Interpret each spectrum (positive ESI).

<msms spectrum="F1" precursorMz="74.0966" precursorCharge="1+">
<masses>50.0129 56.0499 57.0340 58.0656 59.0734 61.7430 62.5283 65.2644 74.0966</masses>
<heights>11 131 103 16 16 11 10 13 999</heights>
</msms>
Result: Ion C4H12N+, likely [M+H]+ of C4H11N; structure open. RT 399 s.

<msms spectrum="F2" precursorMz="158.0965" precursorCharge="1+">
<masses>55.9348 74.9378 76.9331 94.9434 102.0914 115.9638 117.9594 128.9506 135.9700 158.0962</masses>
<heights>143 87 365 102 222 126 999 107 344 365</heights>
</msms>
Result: Likely inorganic or metal-containing ion. This scan alone may not settle the call. RT 404 s.

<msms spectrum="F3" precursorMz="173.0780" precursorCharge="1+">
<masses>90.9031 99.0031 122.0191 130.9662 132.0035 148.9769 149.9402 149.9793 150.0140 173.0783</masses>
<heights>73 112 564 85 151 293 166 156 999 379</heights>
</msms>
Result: Tentative composition C6H14NaO4+. The call may need more than this one scan. Some main peaks are unassigned, so the spectrum may be mixed. RT 405 s.

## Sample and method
Source given for the study: food fermentation metagenome
Acquired on: Q Exactive
Preparation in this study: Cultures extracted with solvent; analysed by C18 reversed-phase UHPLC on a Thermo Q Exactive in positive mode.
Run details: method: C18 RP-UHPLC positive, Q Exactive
Dataset: cheese cultures - Jan 2018
